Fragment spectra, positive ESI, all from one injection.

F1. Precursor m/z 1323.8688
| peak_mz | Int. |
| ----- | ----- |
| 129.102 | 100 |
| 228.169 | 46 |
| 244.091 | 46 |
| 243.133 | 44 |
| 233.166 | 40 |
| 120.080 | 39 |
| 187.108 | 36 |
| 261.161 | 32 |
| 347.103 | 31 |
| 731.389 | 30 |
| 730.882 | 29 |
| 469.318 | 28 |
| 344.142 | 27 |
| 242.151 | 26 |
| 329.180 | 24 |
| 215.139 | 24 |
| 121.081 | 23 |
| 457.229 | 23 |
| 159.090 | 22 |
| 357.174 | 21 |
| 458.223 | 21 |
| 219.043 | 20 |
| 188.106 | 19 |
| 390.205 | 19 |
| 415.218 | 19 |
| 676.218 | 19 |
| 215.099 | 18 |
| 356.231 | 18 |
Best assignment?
No confident match or formula. tR 384 s.

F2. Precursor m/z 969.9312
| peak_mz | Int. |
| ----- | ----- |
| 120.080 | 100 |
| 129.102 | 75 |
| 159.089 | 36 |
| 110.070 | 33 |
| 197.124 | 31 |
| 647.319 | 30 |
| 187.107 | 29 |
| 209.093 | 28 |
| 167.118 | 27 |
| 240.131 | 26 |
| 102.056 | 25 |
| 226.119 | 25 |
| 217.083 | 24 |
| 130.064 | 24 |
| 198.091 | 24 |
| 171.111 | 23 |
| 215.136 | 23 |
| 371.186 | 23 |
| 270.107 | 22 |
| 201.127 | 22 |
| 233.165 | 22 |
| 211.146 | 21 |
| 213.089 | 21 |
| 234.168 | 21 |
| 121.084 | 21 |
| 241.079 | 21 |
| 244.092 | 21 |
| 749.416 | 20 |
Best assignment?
Fragments with one fitting formula: 102.056 C4H8NO2+. tR 386 s.

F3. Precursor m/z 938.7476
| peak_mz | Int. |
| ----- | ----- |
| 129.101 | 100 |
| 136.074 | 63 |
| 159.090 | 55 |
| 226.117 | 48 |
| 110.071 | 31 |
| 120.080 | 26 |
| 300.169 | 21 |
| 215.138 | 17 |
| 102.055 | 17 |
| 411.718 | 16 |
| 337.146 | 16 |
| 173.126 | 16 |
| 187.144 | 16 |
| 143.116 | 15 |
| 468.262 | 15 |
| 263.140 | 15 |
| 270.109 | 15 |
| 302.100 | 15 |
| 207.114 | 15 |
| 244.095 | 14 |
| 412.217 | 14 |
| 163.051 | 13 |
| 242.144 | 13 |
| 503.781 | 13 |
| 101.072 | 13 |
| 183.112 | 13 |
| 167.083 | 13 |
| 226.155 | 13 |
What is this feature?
Fragments with one fitting formula: 102.055 C4H8NO2+, 101.072 C4H9N2O+. tR 386 s.

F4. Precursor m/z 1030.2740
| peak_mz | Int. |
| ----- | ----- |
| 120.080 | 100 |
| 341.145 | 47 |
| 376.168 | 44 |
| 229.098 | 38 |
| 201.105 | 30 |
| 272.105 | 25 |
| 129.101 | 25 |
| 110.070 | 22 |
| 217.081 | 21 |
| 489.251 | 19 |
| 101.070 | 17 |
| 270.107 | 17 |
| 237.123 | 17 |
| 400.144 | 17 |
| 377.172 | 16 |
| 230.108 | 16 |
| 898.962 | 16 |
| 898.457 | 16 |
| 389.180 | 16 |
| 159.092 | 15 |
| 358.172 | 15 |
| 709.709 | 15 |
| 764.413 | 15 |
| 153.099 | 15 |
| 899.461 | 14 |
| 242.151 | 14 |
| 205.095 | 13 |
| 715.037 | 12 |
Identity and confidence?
Fragments with one fitting formula: 110.070 C5H8N3+, 101.070 C4H9N2O+. tR 383 s.

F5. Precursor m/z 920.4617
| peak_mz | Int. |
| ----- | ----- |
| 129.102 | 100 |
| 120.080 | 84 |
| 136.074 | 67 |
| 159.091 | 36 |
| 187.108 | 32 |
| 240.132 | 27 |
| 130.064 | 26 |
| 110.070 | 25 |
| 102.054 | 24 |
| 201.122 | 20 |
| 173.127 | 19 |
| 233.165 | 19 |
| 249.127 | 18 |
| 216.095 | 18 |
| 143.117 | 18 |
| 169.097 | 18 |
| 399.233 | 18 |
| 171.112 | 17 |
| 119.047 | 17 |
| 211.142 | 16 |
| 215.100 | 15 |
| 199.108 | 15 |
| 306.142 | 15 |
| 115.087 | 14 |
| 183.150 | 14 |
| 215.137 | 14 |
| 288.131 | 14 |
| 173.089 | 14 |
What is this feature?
Fragments with one fitting formula: 159.091 C10H11N2+, 130.064 C9H8N+, 115.087 C5H11N2O+, 102.054 C4H8NO2+. tR 389 s.

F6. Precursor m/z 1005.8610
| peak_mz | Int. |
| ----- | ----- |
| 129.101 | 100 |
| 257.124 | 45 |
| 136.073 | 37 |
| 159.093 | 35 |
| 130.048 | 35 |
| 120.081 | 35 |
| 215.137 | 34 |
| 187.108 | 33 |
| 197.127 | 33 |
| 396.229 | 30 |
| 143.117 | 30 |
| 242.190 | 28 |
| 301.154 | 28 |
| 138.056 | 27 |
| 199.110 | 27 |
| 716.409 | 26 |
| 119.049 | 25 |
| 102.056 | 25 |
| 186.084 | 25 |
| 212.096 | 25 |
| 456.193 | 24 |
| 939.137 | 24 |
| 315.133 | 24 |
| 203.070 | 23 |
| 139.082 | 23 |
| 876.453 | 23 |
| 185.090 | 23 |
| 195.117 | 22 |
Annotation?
Fragments with one fitting formula: 102.056 C4H8NO2+. tR 383 s.

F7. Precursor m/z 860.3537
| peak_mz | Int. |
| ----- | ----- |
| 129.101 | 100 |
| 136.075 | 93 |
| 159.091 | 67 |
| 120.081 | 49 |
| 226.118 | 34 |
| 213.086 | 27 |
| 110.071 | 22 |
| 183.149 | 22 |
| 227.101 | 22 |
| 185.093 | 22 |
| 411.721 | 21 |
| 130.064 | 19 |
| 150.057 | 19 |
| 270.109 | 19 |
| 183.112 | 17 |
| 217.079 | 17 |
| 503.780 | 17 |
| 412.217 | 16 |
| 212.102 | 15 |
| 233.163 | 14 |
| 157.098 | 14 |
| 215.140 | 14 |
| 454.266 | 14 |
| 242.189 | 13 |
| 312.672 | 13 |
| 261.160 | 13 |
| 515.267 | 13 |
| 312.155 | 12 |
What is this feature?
Fragments with one fitting formula: 159.091 C10H11N2+, 130.064 C9H8N+. tR 388 s.

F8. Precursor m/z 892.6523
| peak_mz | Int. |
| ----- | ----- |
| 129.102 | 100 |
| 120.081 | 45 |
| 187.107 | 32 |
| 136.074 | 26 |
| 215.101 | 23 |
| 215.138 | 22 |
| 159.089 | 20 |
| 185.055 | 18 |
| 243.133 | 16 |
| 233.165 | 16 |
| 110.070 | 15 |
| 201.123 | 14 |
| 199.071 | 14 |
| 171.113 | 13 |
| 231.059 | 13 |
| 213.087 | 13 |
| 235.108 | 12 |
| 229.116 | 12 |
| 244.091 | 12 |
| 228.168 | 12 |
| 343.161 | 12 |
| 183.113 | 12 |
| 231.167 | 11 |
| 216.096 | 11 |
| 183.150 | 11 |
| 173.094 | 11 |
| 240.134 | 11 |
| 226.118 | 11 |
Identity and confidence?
Unassigned. tR 391 s.

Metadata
Source: Homo sapiens
MS platform: maXis
Preparation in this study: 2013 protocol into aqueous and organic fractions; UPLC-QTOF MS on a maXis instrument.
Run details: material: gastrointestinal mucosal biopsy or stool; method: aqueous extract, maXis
Dataset: Human dataset
Tags: Human, Gastrointestinal tract
